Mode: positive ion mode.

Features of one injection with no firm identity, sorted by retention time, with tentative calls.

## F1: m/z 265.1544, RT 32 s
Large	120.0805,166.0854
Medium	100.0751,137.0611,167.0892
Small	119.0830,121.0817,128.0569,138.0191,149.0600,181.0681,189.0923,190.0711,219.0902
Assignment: Tentatively 2-(5-aminopentanoylamino)-3-phenylpropanoic acid, NCCCCC(=O)NC(Cc1ccccc1)C(=O)O or a related isomer (C14H20N2O3, [M+H]+). Estimated probability 0.51.
Possible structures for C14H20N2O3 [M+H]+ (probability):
- 2-(5-aminopentanoylamino)-3-phenylpropanoic acid, NCCCCC(=O)NC(Cc1ccccc1)C(=O)O, p=0.24
- 2-(4-aminopentanoylamino)-3-phenylpropanoic acid, CC(N)CCC(=O)NC(Cc1ccccc1)C(=O)O, p=0.11
- 2-[(4-amino-2-methylbutanoyl)amino]-3-phenylpropanoic acid, CC(CCN)C(=O)NC(Cc1ccccc1)C(=O)O, p=0.04
- something else, p=0.61
Assigned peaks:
- 166.0854: C9H12NO2+
- 149.0600: C9H9O2+
- 138.0191: C6H4NO3+
- 120.0805: C8H10N+
- 100.0751: C5H10NO+

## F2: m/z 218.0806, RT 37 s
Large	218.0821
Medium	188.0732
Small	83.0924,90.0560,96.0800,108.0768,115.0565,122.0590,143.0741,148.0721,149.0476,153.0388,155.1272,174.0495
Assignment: By mass alone: 96.0800 C6H10N+. Formula: undetermined. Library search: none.

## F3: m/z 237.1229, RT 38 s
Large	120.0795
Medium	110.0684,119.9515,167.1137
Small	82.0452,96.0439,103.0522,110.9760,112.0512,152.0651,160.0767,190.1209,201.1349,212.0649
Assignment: Ion C12H17N2O3+, likely [M+H]+ of C12H16N2O3; structure open. Estimated probability 0.82.
Assigned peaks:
- 120.0795: C8H10N+
- 96.0439: C5H6NO+

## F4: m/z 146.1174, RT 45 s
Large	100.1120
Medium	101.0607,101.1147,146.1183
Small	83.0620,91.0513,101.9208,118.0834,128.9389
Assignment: Ion formula C7H16NO2+; adduct and structure open. A better scan would help confirm this. Estimated probability 0.96.
Assigned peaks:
- 146.1183: C7H16NO2+ (precursor)
- 100.1120: C6H14N+

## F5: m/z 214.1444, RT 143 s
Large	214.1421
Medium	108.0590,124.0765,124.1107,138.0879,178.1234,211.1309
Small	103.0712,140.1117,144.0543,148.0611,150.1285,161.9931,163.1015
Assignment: Best ion formula, uncertain: C11H20NO3+.

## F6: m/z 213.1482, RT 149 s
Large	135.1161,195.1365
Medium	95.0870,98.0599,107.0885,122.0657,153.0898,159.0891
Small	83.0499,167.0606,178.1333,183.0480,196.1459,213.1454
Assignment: Ion C12H21O3+, likely [M+H]+ of C12H20O3; structure open. Estimated probability 0.73.
Assigned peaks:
- 213.1454: C12H21O3+ (precursor)
- 195.1365: C12H19O2+
- 153.0898: C9H13O2+
- 135.1161: C10H15+
- 83.0499: C5H7O+

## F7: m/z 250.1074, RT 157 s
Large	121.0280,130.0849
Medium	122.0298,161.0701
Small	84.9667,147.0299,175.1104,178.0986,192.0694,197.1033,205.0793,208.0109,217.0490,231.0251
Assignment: Ion C13H16NO4+, likely [M+H]+ of C13H15NO4; structure open. Estimated probability 0.79.
Assigned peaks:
- 175.1104: C12H15O+
- 130.0849: C6H12NO2+
- 121.0280: C7H5O2+

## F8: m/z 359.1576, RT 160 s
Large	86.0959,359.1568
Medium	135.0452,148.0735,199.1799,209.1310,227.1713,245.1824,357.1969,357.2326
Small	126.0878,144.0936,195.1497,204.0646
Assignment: Best ion formula, uncertain: C17H24N2NaO5+. This ion alone may not settle the call.

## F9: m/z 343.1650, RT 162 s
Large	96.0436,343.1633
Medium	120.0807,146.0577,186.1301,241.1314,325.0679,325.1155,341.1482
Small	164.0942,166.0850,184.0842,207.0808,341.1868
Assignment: Best ion formula, uncertain: C19H23N2O4+.

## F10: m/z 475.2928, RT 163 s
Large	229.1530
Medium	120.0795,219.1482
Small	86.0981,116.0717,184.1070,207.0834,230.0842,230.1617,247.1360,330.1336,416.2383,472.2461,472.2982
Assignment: Ion C25H39N4O5+, likely [M+H]+ of C25H38N4O5; structure open. A better scan would help confirm this. Estimated probability 0.91.
Possible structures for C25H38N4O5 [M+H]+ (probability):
- CCC(C)C(NC(=O)C1CCCN1C(=O)C(Cc1ccccc1)NC(=O)C(N)C(C)C)C(=O)O (in silico), p=0.11
- CC(C)CC(NC(=O)C1CCCN1C(=O)C(Cc1ccccc1)NC(=O)C(N)C(C)C)C(=O)O (in silico), p=0.04
- something else, p=0.85
Assigned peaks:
- 330.1336: C18H20NO5+
- 229.1530: C11H21N2O3+
- 219.1482: C13H19N2O+
- 184.1070: C8H14N3O2+
- 120.0795: C8H10N+

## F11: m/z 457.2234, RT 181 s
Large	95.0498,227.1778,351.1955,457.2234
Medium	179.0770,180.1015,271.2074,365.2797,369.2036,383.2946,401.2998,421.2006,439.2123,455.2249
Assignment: Best ion formula, uncertain: C26H33O7+.

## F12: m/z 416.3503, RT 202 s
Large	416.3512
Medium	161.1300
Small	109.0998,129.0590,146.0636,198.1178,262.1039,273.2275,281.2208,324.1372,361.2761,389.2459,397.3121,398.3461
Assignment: Best ion formula, uncertain: C27H46NO2+.

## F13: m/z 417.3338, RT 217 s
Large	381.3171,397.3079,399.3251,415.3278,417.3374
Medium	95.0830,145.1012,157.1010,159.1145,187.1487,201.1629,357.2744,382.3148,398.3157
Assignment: Ion formula C27H45O3+; adduct and structure open. A better scan would help confirm this.

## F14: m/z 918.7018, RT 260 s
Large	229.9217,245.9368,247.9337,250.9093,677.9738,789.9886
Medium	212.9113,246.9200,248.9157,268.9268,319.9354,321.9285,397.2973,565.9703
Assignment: Ion formula C54H96NO10+; adduct and structure open. This ion alone may not settle the call. Some main peaks are unassigned, so the spectrum may be mixed.

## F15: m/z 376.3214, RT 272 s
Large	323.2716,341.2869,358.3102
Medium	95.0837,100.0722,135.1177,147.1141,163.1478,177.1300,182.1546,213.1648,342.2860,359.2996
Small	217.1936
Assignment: Ion formula C24H42NO2+; adduct and structure open. A better scan would help confirm this.

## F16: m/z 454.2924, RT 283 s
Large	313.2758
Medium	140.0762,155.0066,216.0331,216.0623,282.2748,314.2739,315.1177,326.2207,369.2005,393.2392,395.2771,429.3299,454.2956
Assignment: Ion formula C21H45NO7P+; adduct and structure open.

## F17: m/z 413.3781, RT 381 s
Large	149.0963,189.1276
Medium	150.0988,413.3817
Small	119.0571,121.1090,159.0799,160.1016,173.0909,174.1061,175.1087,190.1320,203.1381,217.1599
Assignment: Best ion formula, uncertain: C29H49O+. A better scan would help confirm this. Estimated probability 0.77.
Assigned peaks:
- 189.1276: C13H17O+
- 159.0799: C11H11O+
- 149.0963: C10H13O+
